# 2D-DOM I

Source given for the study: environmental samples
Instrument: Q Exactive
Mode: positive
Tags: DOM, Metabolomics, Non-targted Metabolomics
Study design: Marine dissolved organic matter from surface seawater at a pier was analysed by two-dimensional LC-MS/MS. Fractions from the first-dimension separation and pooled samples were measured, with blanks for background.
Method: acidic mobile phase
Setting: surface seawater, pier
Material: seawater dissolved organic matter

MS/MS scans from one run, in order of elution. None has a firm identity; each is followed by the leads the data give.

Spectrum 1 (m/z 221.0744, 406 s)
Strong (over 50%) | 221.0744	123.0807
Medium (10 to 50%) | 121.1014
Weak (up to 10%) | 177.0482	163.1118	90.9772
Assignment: [M+H]+ of C11H12N2OS; best candidate, uncertain: 2-(4-Morpholinyl)benzothiazole, c1ccc2sc(N3CCOCC3)nc2c1. This spectrum alone may not be enough to confirm it.
Structure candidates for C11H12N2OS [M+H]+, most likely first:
- 2-(4-Morpholinyl)benzothiazole, c1ccc2sc(N3CCOCC3)nc2c1, p=0.55
- something else, p=0.45
Assigned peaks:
- 121.1014: C9H13+ loss of C2N2OS
- 123.0807: C8H11O+ loss of C3H2N2S
- 177.0482: C9H9N2S+ loss of C2H4O
- 221.0744: C11H13N2OS+ (precursor)

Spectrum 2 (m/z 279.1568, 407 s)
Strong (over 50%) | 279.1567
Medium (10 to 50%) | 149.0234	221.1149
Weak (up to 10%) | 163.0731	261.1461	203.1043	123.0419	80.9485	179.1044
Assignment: Likely formula C14H24O4 ([M+Na]+, ion C14H24NaO4+).
Assigned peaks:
- 123.0419: C5H8NaO2+ loss of C9H16O2
- 163.0731: C8H12NaO2+ loss of C6H12O2
- 179.1044: C9H16NaO2+ loss of C5H8O2
- 203.1043: C11H16NaO2+ loss of C3H8O2
- 221.1149: C11H18NaO3+ loss of C3H6O
- 261.1461: C14H22NaO3+ loss of H2O
- 279.1567: C14H24NaO4+ (precursor)

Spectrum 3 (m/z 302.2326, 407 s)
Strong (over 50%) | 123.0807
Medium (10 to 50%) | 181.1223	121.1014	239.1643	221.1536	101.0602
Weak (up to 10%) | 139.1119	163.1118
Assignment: Likely formula C16H28O4 ([M+NH4]+, ion C16H32NO4+).
Assigned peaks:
- 101.0602: C5H9O2+
- 121.1014: C9H13+ loss of C7H19NO4
- 123.0807: C8H11O+ loss of C8H21NO3
- 139.1119: C9H15O+ loss of C7H17NO3
- 163.1118: C11H15O+ loss of C5H17NO3
- 221.1536: C14H21O2+ loss of C2H11NO2
- 239.1643: C14H23O3+ loss of C2H9NO
